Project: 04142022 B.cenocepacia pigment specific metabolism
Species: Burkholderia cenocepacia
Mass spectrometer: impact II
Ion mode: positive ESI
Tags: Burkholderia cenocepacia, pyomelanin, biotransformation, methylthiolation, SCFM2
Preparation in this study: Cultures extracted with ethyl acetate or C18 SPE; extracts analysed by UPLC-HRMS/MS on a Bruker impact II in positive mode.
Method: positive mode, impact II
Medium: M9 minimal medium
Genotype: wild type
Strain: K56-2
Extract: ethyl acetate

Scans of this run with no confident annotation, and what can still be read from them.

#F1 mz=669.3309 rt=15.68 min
669.3295 ... 999 <precursor>
181.0257 ... 780 <C5H10O5P+>
313.1202 ... 513
369.1821 ... 435 <C19H30O5P+>
83.0491 ... 276 <C5H7O+>
283.1089 ... 203 <C14H20O4P+>
189.0308 ... 202 <C7H10O4P+>
227.0470 ... 177 <C10H12O4P+>
613.2677 ... 172 <C30H47O9P2+ loss of C4H8>
245.0945 ... 147
142.0264 ... 88 <C6H6O4+•>
370.1854 ... 77
241.0614 ... 76 <C11H14O4P+>
314.1234 ... 71
175.0161 ... 60 <C6H8O4P+>
557.2094 ... 60
257.0573 ... 57 <C11H14O5P+>
239.0488 ... 56
147.1165 ... 48 <C11H15+>
182.0301 ... 46
Assignment: Ion formula probably C34H55O9P2+.

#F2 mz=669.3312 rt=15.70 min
669.3293 ... 999 <precursor>
181.0258 ... 838 <C5H10O5P+>
369.1829 ... 515 <C19H30O5P+>
313.1203 ... 500
83.0487 ... 298 <C5H7O+>
189.0305 ... 218 <C7H10O4P+>
227.0468 ... 208 <C10H12O4P+>
245.0939 ... 202 <C11H18O4P+>
613.2644 ... 189 <C30H47O9P2+ loss of C4H8>
283.1099 ... 181
370.1856 ... 117
314.1227 ... 86
241.0648 ... 84
175.0152 ... 76 <C6H8O4P+>
142.0260 ... 72
147.1164 ... 66 <C11H15+>
239.0471 ... 61
257.0573 ... 55 <C11H14O5P+>
Assignment: Ion formula probably C34H55O9P2+.

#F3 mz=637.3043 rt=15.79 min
637.3054 ... 999 <precursor>
337.0237 ... 746
393.0865 ... 626 <C15H23O8P2+>
581.2431 ... 377 <C29H43O8P2+ loss of C4H8>
525.1807 ... 300 <C25H35O8P2+ loss of C8H16>
147.1166 ... 192 <C11H15+>
469.1180 ... 128 <C21H27O8P2+ loss of C12H24>
582.2465 ... 121
239.0468 ... 109 <C11H12O4P+>
394.0899 ... 104
338.0273 ... 97
526.1840 ... 80
83.0490 ... 52 <C5H7O+>
295.1093 ... 43
163.0155 ... 38 <C5H8O4P+>
260.9924 ... 29
470.1216 ... 28
189.1636 ... 27
227.0468 ... 26
148.1199 ... 23
Assignment: Ion formula probably C33H51O8P2+.
Candidates for C33H50O8P2 [M+H]+, with the chance of each: 0.47 CC(C)(C)c1ccc(OP2(=O)OCC3(CO2)COP(=O)(Oc2ccc(C(C)(C)C)cc2C(C)(C)C)OC3)c(C(C)(C)C)c1; 0.53 something else

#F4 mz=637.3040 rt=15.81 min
637.3047 ... 999 <precursor>
337.0238 ... 821
393.0866 ... 679 <C15H23O8P2+>
581.2429 ... 365 <C29H43O8P2+ loss of C4H8>
525.1808 ... 302 <C25H35O8P2+ loss of C8H16>
147.1167 ... 215 <C11H15+>
239.0468 ... 127 <C11H12O4P+>
469.1181 ... 125 <C21H27O8P2+ loss of C12H24>
582.2464 ... 116
394.0898 ... 110
338.0272 ... 100
526.1842 ... 79
83.0489 ... 55 <C5H7O+>
295.1096 ... 48
163.0155 ... 41 <C5H8O4P+>
260.9925 ... 32
227.0469 ... 30
470.1216 ... 30
189.1636 ... 29
148.1201 ... 25
Assignment: Ion formula probably C33H51O8P2+.
Candidates for C33H50O8P2 [M+H]+, with the chance of each: 0.47 CC(C)(C)c1ccc(OP2(=O)OCC3(CO2)COP(=O)(Oc2ccc(C(C)(C)C)cc2C(C)(C)C)OC3)c(C(C)(C)C)c1; 0.53 something else

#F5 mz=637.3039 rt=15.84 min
637.3044 ... 999 <precursor>
337.0233 ... 720
393.0861 ... 549 <C15H23O8P2+>
581.2426 ... 311 <C29H43O8P2+ loss of C4H8>
525.1801 ... 213 <C25H35O8P2+ loss of C8H16>
147.1165 ... 191 <C11H15+>
239.0465 ... 104 <C11H12O4P+>
469.1175 ... 93 <C21H27O8P2+ loss of C12H24>
582.2463 ... 93
394.0892 ... 86
338.0268 ... 80
526.1839 ... 60
83.0489 ... 47 <C5H7O+>
295.1091 ... 40 <C15H20O4P+>
163.0151 ... 34 <C5H8O4P+>
189.1630 ... 30 <C14H21+>
260.9919 ... 24
227.0469 ... 22
Assignment: Ion formula probably C33H51O8P2+.
Candidates for C33H50O8P2 [M+H]+, with the chance of each: 0.47 CC(C)(C)c1ccc(OP2(=O)OCC3(CO2)COP(=O)(Oc2ccc(C(C)(C)C)cc2C(C)(C)C)OC3)c(C(C)(C)C)c1; 0.53 something else

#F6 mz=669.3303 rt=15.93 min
669.3299 ... 999 <precursor>
181.0255 ... 710 <C5H10O5P+>
369.1822 ... 687 <C19H30O5P+>
301.1565 ... 258
313.1194 ... 199 <C15H22O5P+>
245.0935 ... 176 <C11H18O4P+>
370.1859 ... 155
83.0489 ... 138 <C5H7O+>
613.2689 ... 105 <C30H47O9P2+ loss of C4H8>
283.1089 ... 94 <C14H20O4P+>
557.2054 ... 86 <C26H39O9P2+ loss of C8H16>
227.0468 ... 63 <C10H12O4P+>
182.0291 ... 50
147.1164 ... 43 <C11H15+>
501.1460 ... 37 <C22H31O9P2+ loss of C12H24>
614.2726 ... 31
302.1602 ... 29
314.1226 ... 28
142.0267 ... 26
297.1244 ... 26
327.1354 ... 25
558.2089 ... 25
241.0619 ... 24
283.1458 ... 22
175.0152 ... 22
Assignment: Ion formula probably C34H55O9P2+.

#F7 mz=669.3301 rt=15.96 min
669.3295 ... 999 <precursor>
369.1821 ... 720 <C19H30O5P+>
181.0256 ... 690 <C5H10O5P+>
301.1562 ... 257
313.1196 ... 217
245.0935 ... 159 <C11H18O4P+>
370.1863 ... 146
83.0488 ... 118 <C5H7O+>
613.2678 ... 115 <C30H47O9P2+ loss of C4H8>
557.2058 ... 109 <C26H39O9P2+ loss of C8H16>
283.1091 ... 92 <C14H20O4P+>
227.0465 ... 53 <C10H12O4P+>
501.1438 ... 45 <C22H31O9P2+ loss of C12H24>
302.1589 ... 41
147.1164 ... 41 <C11H15+>
182.0291 ... 36
314.1239 ... 34
614.2728 ... 34
558.2086 ... 29
297.1245 ... 29
Assignment: Ion formula probably C34H55O9P2+.

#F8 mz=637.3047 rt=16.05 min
637.3029 ... 999 <precursor>
337.0233 ... 653
393.0868 ... 466 <C15H23O8P2+>
581.2411 ... 252 <C29H43O8P2+ loss of C4H8>
147.1164 ... 235 <C11H15+>
525.1804 ... 157 <C25H35O8P2+ loss of C8H16>
239.0479 ... 93
394.0904 ... 92
582.2453 ... 87
469.1177 ... 65 <C21H27O8P2+ loss of C12H24>
526.1820 ... 58
83.0489 ... 53 <C5H7O+>
284.2931 ... 53
338.0261 ... 50
Assignment: Likely formula C33H50O8P2 ([M+H]+, ion C33H51O8P2+). Likely class: Organic phosphoric acids and derivatives.
Candidates for C33H50O8P2 [M+H]+, with the chance of each: 0.48 CC(C)(C)c1ccc(OP2(=O)OCC3(CO2)COP(=O)(Oc2ccc(C(C)(C)C)cc2C(C)(C)C)OC3)c(C(C)(C)C)c1; 0.52 something else

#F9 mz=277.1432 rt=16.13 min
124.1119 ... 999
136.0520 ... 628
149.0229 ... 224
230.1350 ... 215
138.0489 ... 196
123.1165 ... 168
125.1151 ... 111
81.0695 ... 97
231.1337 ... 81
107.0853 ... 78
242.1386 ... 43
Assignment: By mass alone: 124.1119 C8H14N+, 123.1165 C9H15+, 107.0853 C8H11+, 81.0695 C6H9+.

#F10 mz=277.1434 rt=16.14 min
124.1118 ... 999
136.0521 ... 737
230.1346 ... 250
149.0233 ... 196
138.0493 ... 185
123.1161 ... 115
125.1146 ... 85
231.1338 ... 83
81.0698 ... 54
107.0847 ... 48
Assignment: By mass alone: 124.1118 C8H14N+, 123.1161 C9H15+, 81.0698 C6H9+.

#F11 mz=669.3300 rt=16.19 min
181.0259 ... 999 <C5H10O5P+>
669.3296 ... 812 <precursor>
369.1824 ... 788 <C19H30O5P+>
301.1565 ... 312
313.1187 ... 227 <C15H22O5P+>
245.0937 ... 204 <C11H18O4P+>
83.0487 ... 190 <C5H7O+>
370.1862 ... 168
613.2681 ... 119 <C30H47O9P2+ loss of C4H8>
557.2068 ... 108 <C26H39O9P2+ loss of C8H16>
283.1090 ... 106 <C14H20O4P+>
227.0464 ... 70 <C10H12O4P+>
147.1170 ... 66 <C11H15+>
182.0294 ... 54
302.1608 ... 49
142.0258 ... 48
501.1430 ... 43 <C22H31O9P2+ loss of C12H24>
314.1237 ... 38
614.2709 ... 35
297.1242 ... 32
Assignment: Ion formula probably C34H55O9P2+.

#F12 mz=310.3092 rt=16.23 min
310.3095 ... 999 <precursor>
293.2840 ... 189 <C20H37O+ loss of NH3>
83.0855 ... 151 <C6H11+>
97.1009 ... 125 <C7H13+>
275.2729 ... 95 <C20H35+ loss of H2O + NH3>
95.0851 ... 79 <C7H11+>
69.0695 ... 69 <C5H9+>
135.1160 ... 68 <C10H15+ loss of C10H25NO>
97.0644 ... 66 <C6H9O+>
81.0696 ... 66 <C6H9+>
100.0756 ... 60 <C5H10NO+>
121.1005 ... 56 <C9H13+ loss of C11H27NO>
114.0910 ... 55 <C6H12NO+ loss of C14H28>
93.0700 ... 53 <C7H9+>
109.1003 ... 52 <C8H13+>
111.0799 ... 51 <C7H11O+ loss of C13H29N>
111.1168 ... 51 <C8H15+ loss of C12H25NO>
125.0955 ... 44 <C8H13O+ loss of C12H27N>
107.0855 ... 42 <C8H11+>
128.1068 ... 41 <C7H14NO+ loss of C13H26>
125.1332 ... 40 <C9H17+ loss of C11H23NO>
86.0595 ... 40 <C4H8NO+>
71.0852 ... 37 <C5H11+>
123.1156 ... 34 <C9H15+ loss of C11H25NO>
294.2865 ... 32
79.0537 ... 30 <C6H7+>
276.2765 ... 29
85.1009 ... 26 <C6H13+>
Assignment: Likely formula C20H39NO ([M+H]+, ion C20H40NO+).

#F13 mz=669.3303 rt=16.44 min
181.0260 ... 999 <C5H10O5P+>
669.3295 ... 797 <precursor>
369.1830 ... 580 <C19H30O5P+>
301.1570 ... 462
313.1198 ... 313
83.0488 ... 262 <C5H7O+>
245.0934 ... 232 <C11H18O4P+>
613.2676 ... 138 <C30H47O9P2+ loss of C4H8>
370.1866 ... 127
283.1098 ... 115
310.3111 ... 106
227.0470 ... 99 <C10H12O4P+>
142.0262 ... 84
557.2067 ... 70 <C26H39O9P2+ loss of C8H16>
302.1598 ... 65
283.1459 ... 57
147.1162 ... 56 <C11H15+>
182.0293 ... 50
297.1233 ... 42 <C15H22O4P+>
Assignment: Ion formula probably C34H55O9P2+.

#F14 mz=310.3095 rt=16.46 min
310.3101 ... 999 <precursor>
293.2835 ... 194 <C20H37O+ loss of NH3>
83.0852 ... 176 <C6H11+>
97.1013 ... 133 <C7H13+>
95.0851 ... 128 <C7H11+>
275.2734 ... 101 <C20H35+ loss of H2O + NH3>
100.0752 ... 94 <C5H10NO+>
121.1004 ... 83 <C9H13+ loss of C11H27NO>
93.0688 ... 81 <C7H9+>
81.0697 ... 81 <C6H9+>
69.0689 ... 73 <C5H9+>
107.0850 ... 68 <C8H11+>
114.0909 ... 68 <C6H12NO+ loss of C14H28>
111.1166 ... 64 <C8H15+ loss of C12H25NO>
109.1011 ... 63 <C8H13+>
97.0644 ... 61 <C6H9O+>
135.1164 ... 58 <C10H15+ loss of C10H25NO>
86.0597 ... 58 <C4H8NO+>
125.0956 ... 56 <C8H13O+ loss of C12H27N>
128.1065 ... 54 <C7H14NO+ loss of C13H26>
79.0538 ... 40 <C6H7+>
111.0797 ... 39 <C7H11O+ loss of C13H29N>
149.1325 ... 34 <C11H17+ loss of C9H23NO>
294.2886 ... 34
142.1222 ... 33 <C8H16NO+ loss of C12H24>
123.1168 ... 32 <C9H15+ loss of C11H25NO>
71.0856 ... 29 <C5H11+>
156.1373 ... 28 <C9H18NO+ loss of C11H22>
Assignment: Likely formula C20H39NO ([M+H]+, ion C20H40NO+).

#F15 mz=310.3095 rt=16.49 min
310.3099 ... 999 <precursor>
293.2836 ... 175 <C20H37O+ loss of NH3>
83.0851 ... 171 <C6H11+>
97.1010 ... 151 <C7H13+>
275.2724 ... 129 <C20H35+ loss of H2O + NH3>
95.0852 ... 113 <C7H11+>
93.0687 ... 83 <C7H9+>
81.0701 ... 83 <C6H9+>
100.0754 ... 82 <C5H10NO+>
114.0911 ... 75 <C6H12NO+ loss of C14H28>
109.1003 ... 70 <C8H13+>
135.1164 ... 67 <C10H15+ loss of C10H25NO>
69.0693 ... 66 <C5H9+>
111.1166 ... 65 <C8H15+ loss of C12H25NO>
107.0856 ... 61 <C8H11+>
121.1013 ... 56 <C9H13+ loss of C11H27NO>
97.0644 ... 53 <C6H9O+>
111.0801 ... 51 <C7H11O+ loss of C13H29N>
86.0594 ... 51 <C4H8NO+>
294.2880 ... 45
149.1315 ... 42 <C11H17+ loss of C9H23NO>
79.0538 ... 41 <C6H7+>
128.1067 ... 40 <C7H14NO+ loss of C13H26>
142.1226 ... 38 <C8H16NO+ loss of C12H24>
123.1166 ... 38 <C9H15+ loss of C11H25NO>
139.1115 ... 35 <C9H15O+ loss of C11H25N>
85.1012 ... 34 <C6H13+>
125.0957 ... 32 <C8H13O+ loss of C12H27N>
Assignment: Likely formula C20H39NO ([M+H]+, ion C20H40NO+).

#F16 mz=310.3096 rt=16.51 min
310.3101 ... 999 <precursor>
83.0852 ... 254 <C6H11+>
293.2836 ... 194 <C20H37O+ loss of NH3>
95.0856 ... 185 <C7H11+>
97.1014 ... 151 <C7H13+>
275.2718 ... 121 <C20H35+ loss of H2O + NH3>
100.0757 ... 118 <C5H10NO+>
69.0691 ... 106 <C5H9+>
81.0697 ... 102 <C6H9+>
93.0701 ... 95 <C7H9+>
114.0916 ... 84 <C6H12NO+ loss of C14H28>
97.0646 ... 81 <C6H9O+>
135.1158 ... 79 <C10H15+ loss of C10H25NO>
109.1015 ... 73 <C8H13+>
86.0603 ... 72 <C4H8NO+>
111.0808 ... 62 <C7H11O+ loss of C13H29N>
111.1169 ... 60 <C8H15+ loss of C12H25NO>
121.1008 ... 53 <C9H13+ loss of C11H27NO>
107.0855 ... 51 <C8H11+>
79.0540 ... 49 <C6H7+>
128.1069 ... 46 <C7H14NO+ loss of C13H26>
163.1476 ... 46 <C12H19+ loss of C8H21NO>
123.1172 ... 45 <C9H15+ loss of C11H25NO>
Assignment: Probably FA 20:1 amide, C20H39NO, as [M+H]+.

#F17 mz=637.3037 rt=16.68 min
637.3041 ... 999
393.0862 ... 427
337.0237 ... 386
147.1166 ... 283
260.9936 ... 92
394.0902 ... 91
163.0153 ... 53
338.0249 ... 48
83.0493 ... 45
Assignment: By mass alone: 147.1166 C11H15+, 83.0493 C5H7O+.

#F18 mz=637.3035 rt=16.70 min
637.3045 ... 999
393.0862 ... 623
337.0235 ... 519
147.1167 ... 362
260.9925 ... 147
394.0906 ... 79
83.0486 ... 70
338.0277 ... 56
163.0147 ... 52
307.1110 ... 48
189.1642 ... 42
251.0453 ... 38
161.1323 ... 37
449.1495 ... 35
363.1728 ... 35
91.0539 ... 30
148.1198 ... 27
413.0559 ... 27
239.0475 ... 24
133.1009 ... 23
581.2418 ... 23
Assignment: By mass alone: 161.1323 C12H17+, 147.1167 C11H15+.

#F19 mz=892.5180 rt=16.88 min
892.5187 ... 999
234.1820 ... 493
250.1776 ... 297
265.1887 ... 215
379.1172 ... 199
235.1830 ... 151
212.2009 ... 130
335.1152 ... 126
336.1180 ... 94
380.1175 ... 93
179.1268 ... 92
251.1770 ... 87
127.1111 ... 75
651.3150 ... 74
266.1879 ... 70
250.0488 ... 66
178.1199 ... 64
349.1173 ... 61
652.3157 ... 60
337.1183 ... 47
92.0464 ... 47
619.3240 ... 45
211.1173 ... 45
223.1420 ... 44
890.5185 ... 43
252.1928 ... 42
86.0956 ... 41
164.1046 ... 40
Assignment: By mass alone: 86.0956 C5H12N+.
